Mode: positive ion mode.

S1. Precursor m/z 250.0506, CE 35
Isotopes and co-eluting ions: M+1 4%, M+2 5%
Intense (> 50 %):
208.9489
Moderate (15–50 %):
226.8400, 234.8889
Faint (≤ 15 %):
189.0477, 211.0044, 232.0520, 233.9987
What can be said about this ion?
Reads as inorganic or metal-containing ion. (p = 0.65). Eluted at 4.1 min.

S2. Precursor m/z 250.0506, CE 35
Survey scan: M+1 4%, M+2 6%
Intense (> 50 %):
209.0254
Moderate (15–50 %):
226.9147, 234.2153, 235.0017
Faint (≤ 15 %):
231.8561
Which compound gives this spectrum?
Reads as inorganic or metal-containing ion. This scan alone may not settle the call. (p = 0.78). Eluted at 4.2 min.

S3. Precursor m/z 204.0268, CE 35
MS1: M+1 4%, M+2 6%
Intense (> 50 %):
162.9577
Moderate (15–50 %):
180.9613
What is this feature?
Reads as inorganic or metal-containing ion. (p = 0.65). Eluted at 4.5 min.

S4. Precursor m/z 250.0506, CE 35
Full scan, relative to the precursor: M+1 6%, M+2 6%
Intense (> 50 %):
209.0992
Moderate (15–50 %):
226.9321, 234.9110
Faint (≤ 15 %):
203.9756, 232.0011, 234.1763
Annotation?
Reads as inorganic or metal-containing ion. This scan alone may not settle the call. (p = 0.78). Eluted at 4.3 min.

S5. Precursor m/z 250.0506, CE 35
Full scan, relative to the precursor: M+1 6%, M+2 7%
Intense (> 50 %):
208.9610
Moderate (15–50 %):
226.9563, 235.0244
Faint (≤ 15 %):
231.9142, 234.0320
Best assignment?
Reads as inorganic or metal-containing ion. This scan alone may not settle the call. (p = 0.78). Eluted at 4.2 min.

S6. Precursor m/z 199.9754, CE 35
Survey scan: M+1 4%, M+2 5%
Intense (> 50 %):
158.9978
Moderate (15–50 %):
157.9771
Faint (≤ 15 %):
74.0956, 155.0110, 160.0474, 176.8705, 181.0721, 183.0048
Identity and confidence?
Reads as inorganic or metal-containing ion. This scan alone may not settle the call. (p = 0.78). Eluted at 4.3 min.

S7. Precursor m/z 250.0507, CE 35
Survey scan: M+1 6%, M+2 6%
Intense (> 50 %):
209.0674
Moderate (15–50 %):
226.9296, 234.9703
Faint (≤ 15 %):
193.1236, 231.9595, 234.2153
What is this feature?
Reads as inorganic or metal-containing ion. This scan alone may not settle the call. (p = 0.78). Eluted at 4.4 min.

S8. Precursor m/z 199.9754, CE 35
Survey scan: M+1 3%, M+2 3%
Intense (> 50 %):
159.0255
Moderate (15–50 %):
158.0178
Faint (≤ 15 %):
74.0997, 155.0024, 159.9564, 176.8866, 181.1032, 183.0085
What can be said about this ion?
Reads as inorganic or metal-containing ion. This scan alone may not settle the call. (p = 0.78). Eluted at 4.4 min.

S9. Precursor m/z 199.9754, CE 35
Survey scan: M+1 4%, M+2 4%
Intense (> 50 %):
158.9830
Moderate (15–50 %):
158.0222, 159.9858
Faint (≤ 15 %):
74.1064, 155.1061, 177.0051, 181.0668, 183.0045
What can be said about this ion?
Reads as inorganic or metal-containing ion. This scan alone may not settle the call. (p = 0.78). Eluted at 4.5 min.

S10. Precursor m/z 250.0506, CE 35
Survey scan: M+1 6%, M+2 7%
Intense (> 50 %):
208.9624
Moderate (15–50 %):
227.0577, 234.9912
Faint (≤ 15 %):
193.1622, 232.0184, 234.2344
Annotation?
Reads as inorganic or metal-containing ion. This scan alone may not settle the call. (p = 0.78). Eluted at 4.0 min.

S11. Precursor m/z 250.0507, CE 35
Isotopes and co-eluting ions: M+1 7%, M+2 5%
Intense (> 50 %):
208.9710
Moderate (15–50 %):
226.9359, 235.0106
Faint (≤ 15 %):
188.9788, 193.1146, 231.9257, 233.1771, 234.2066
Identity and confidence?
Reads as inorganic or metal-containing ion. (p = 0.80). Eluted at 4.3 min.

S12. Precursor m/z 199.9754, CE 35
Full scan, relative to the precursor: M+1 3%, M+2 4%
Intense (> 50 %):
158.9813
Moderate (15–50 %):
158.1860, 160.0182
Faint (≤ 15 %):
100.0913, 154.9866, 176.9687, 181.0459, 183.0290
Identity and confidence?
Reads as inorganic or metal-containing ion. This scan alone may not settle the call. (p = 0.78). Eluted at 4.4 min.

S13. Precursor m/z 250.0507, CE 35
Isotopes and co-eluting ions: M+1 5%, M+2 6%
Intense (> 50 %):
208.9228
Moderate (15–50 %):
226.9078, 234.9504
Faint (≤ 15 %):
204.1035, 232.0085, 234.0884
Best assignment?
Reads as inorganic or metal-containing ion. (p = 0.80). Eluted at 4.1 min.

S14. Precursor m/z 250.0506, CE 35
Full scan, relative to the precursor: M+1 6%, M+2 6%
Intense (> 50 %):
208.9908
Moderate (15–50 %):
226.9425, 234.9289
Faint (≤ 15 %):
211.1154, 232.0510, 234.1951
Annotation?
Reads as inorganic or metal-containing ion. This scan alone may not settle the call. (p = 0.78). Eluted at 4.5 min.

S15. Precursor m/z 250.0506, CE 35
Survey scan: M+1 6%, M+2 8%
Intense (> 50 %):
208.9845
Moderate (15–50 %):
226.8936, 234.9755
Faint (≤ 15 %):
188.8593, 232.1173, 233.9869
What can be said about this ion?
Reads as inorganic or metal-containing ion. (p = 0.80). Eluted at 4.4 min.

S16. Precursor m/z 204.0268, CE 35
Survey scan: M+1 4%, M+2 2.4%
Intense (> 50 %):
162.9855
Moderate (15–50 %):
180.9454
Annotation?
Reads as inorganic or metal-containing ion. (p = 0.65). Eluted at 4.0 min.

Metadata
Listed for the study as a whole: Physcomitrium patens, blank sample
Instrument: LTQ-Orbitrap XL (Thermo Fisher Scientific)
This injection: tissue: gametophore; treatment: 34S treatment; strain: Gransden; organism: Physcomitrium patens
Project: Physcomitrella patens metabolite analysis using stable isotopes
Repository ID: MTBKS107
